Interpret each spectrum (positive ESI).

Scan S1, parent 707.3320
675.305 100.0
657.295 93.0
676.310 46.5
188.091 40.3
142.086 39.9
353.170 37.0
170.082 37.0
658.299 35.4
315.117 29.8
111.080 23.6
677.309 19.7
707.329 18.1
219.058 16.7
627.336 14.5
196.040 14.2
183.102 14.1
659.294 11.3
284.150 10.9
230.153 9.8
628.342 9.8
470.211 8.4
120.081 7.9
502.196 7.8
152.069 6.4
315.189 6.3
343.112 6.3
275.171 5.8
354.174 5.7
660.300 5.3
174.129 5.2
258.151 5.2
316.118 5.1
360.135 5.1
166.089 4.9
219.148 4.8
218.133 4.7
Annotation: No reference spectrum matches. No confident formula. Precursor loses CH4O to 675.305. Small ions: 170.082 C8H12NO3+, 120.081 C8H10N+. Elutes at 250 s.

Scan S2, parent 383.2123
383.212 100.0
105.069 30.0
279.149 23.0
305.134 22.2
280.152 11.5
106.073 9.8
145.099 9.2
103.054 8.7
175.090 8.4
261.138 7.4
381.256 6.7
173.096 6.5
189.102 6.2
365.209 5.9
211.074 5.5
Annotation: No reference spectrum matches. No confident formula. Small ions: 105.069 C8H9+, 103.054 C8H7+. Elutes at 196 s.

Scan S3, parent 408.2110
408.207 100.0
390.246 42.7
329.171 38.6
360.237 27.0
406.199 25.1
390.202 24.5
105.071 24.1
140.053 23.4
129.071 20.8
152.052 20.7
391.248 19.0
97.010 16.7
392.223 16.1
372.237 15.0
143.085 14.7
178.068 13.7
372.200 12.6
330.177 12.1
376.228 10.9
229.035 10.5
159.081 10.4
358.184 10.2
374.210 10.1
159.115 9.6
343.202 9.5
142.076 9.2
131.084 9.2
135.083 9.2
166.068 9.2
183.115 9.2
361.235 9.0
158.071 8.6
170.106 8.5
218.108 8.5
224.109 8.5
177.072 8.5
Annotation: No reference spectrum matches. No confident formula. Precursor loses H2O to 390.202. Small ions: 143.085 C11H11+, 105.071 C8H9+. Elutes at 179 s.

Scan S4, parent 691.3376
627.338 100.0
353.172 72.4
628.339 44.5
142.086 31.2 = C7H12NO2+
354.173 27.7 = C18H28NO4S+
188.094 18.9 = C11H12N2O+•
480.274 18.6
230.153 17.1 = C15H20NO+
629.345 16.0
170.081 15.2 = C8H12NO3+
111.078 10.5
219.150 10.5 = C13H19N2O+
275.176 9.0 = C16H23N2O2+
671.476 8.7
183.100 8.2
120.082 7.9
269.184 7.9 = C14H25N2O3+
239.109 7.3 = C13H19O2S+
381.204 7.1
689.392 6.2
628.412 6.0
357.196 5.8
615.242 5.7
689.272 5.5
281.154 5.3
241.078 5.0
355.157 4.7
284.146 4.7
462.255 4.7
174.126 4.6
215.112 4.6
399.277 4.6
Annotation: Tentative composition C34H51N4O9S+. This ion alone may not settle the call. Confidence 0.69. Elutes at 213 s.

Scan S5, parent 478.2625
478.263 100.0 = C26H40NO5S+ (precursor)
346.219 40.3 = C21H32NOS+
347.221 9.4
328.205 5.4 = C24H26N+
140.052 5.2 = C7H10NS+
152.054 4.9
260.145 4.6 = C16H22NS+
119.086 3.8 = C9H11+
157.104 3.8 = C9H17S+
129.070 3.7 = C10H9+
348.217 3.6 = C20H30NO4+
329.210 3.4 = C21H29O3+
166.070 3.4
149.044 3.3 = C5H9O5+
189.068 3.2
91.052 3.2
153.054 3.2 = C8H9O3+
105.069 3.0 = C8H9+
145.098 3.0
147.117 2.8 = C11H15+
148.110 2.7
461.260 2.6
180.082 2.3
171.118 2.2
476.246 2.2
161.140 2.1
263.040 2.0
305.124 1.9
151.044 1.9
134.101 1.8 = C6H16NS+
Annotation: Tentative composition C26H40NO5S+. Confidence 0.81. Elutes at 183 s.

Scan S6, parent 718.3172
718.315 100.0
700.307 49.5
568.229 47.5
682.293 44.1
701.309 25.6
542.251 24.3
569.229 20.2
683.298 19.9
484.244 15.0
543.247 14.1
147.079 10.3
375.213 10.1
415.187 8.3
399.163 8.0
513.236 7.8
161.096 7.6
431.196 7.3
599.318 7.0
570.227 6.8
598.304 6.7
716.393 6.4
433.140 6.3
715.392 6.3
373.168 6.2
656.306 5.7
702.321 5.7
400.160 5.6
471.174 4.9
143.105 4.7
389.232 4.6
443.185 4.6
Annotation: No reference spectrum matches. Ranked ion formulas (unconfirmed): C39H48N3O8S+, score 0.16. Precursor loses H2O to 700.307, 2 H2O to 682.293. Elutes at 190 s.

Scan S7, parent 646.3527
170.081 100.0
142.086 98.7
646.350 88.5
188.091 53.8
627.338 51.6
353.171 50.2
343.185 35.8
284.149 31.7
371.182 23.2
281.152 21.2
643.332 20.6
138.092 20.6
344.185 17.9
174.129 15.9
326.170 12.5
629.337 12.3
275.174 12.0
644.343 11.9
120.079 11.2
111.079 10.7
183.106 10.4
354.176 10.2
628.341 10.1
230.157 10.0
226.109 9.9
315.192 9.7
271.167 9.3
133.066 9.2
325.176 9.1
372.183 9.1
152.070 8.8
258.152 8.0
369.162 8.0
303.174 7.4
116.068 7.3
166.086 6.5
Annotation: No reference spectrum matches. No confident formula. Small ions: 174.129 C12H16N+, 138.092 C8H12NO+. Elutes at 228 s.

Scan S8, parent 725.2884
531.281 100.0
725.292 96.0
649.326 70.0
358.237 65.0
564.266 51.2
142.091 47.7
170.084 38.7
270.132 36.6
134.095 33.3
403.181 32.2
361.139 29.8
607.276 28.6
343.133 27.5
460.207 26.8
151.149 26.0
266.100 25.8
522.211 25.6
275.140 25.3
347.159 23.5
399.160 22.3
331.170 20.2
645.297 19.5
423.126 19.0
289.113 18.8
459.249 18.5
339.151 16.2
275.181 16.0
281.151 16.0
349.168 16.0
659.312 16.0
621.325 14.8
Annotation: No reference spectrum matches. No confident formula. Precursor loses C8H13NO5 to 522.211. Small ions: 151.149 C11H19+. Elutes at 251 s.

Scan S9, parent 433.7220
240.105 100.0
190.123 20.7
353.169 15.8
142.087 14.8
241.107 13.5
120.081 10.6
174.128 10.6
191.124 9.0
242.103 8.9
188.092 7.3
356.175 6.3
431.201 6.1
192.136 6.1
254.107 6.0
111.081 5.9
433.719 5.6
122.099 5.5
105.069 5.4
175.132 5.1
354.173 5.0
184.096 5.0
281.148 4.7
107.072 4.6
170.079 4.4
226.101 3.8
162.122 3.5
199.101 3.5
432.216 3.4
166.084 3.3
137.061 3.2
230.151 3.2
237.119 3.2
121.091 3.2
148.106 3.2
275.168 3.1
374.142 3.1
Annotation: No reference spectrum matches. No confident formula. Small ions: 174.128 C12H16N+, 142.087 C7H12NO2+, 120.081 C8H10N+, 111.081 C7H11O+. Elutes at 195 s.

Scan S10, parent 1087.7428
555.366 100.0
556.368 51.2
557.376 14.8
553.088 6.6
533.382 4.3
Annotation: Tentative composition C64H104NaO12+. This ion alone may not settle the call. Much of the strong signal is not assigned to this ion. Elutes at 234 s.

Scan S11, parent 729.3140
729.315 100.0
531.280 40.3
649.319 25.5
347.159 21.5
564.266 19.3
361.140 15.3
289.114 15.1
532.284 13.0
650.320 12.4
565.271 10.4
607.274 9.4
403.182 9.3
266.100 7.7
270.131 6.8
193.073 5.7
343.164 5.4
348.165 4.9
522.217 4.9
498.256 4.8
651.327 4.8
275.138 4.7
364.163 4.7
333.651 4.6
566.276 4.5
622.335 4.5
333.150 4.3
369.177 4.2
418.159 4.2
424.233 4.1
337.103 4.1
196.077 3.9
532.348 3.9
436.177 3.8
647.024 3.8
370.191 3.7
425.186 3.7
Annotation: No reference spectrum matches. Ranked ion formulas (unconfirmed): C39H45N4O10+, score 0.28. Elutes at 250 s.

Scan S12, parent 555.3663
555.367 100.0 = C32H52NaO6+ (precursor)
433.256 19.6
277.142 7.2
537.362 6.5
538.351 5.9
553.325 5.8
177.051 5.3 = C8H10NaO3+
434.264 3.8
552.333 3.3
429.297 2.7
355.191 2.6
284.212 2.6
301.210 2.6
311.203 2.6 = C21H27O2+
312.204 2.5 = C19H29NaO2+•
160.119 2.4
371.225 2.4
215.107 2.2 = C14H15O2+
233.150 2.2 = C13H22NaO2+
269.184 2.0
333.163 2.0
259.132 1.9 = C16H19O3+
Annotation: [M+Na]+ of C32H52O6; best candidate, uncertain: dictyostatin, C=CC=CC(C)C1OC(=O)C=CC=CC(C)C(O)CC(O)C=CC(C)C(O)C(C)CC(C)CCC(O)C1C. Confidence 0.66. Elutes at 233 s.
Ranked candidates for C32H52O6 [M+Na]+: dictyostatin, C=CC=CC(C)C1OC(=O)C=CC=CC(C)C(O)CC(O)C=CC(C)C(O)C(C)CC(C)CCC(O)C1C, p=0.66 | other, p=0.34

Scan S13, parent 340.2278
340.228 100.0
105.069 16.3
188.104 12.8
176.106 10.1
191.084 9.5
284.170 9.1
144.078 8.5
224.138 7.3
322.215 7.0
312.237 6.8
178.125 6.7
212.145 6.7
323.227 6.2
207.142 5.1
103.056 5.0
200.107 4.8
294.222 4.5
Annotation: Tentative composition C22H30NO2+. Elutes at 182 s.

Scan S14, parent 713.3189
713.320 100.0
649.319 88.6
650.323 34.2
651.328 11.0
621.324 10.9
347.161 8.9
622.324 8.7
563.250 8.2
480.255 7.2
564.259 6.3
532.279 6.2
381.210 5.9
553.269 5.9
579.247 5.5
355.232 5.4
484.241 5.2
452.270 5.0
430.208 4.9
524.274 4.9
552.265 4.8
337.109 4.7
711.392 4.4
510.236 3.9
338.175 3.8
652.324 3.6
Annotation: Tentative composition C34H50N4NaO9S+. Confidence 0.71. Elutes at 211 s.

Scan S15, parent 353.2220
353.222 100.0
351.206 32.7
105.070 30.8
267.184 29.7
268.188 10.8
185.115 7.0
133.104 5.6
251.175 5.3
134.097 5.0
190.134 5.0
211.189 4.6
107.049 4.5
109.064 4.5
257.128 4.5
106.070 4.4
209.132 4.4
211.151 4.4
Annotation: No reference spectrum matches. Ranked ion formulas (unconfirmed): C22H29N2O2+, score 0.76. If right, neutral C22H28N2O2, [M+H]+. Assuming C22H29N2O2+: main product ions: 267.184 C18H23N2+, 257.128 C15H17N2O2+, 251.175 C14H23N2O2+, 209.132 C16H17+, 134.097 C9H12N+, 109.064 C7H9O+, 107.049 C7H7O+, 105.070 C8H9+. Elutes at 181 s.

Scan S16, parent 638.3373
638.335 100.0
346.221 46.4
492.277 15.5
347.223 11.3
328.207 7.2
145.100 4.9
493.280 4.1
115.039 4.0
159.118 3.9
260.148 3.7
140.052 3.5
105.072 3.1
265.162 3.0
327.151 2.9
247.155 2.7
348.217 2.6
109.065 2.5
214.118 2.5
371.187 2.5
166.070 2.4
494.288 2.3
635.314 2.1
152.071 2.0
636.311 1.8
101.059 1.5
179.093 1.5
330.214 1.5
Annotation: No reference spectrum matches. No confident formula. Precursor loses C6H10O4 to 492.277. Small ions: 159.118 C12H15+, 115.039 C5H7O3+. Elutes at 187 s.

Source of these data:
Sample origin: Cyanobacteria
MS platform: maXis
Study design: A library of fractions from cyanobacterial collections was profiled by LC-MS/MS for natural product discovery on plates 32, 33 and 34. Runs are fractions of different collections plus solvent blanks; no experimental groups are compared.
Dataset: Cyanobacteria Plate 32 33 34
Tags: cyanobacterial extracts
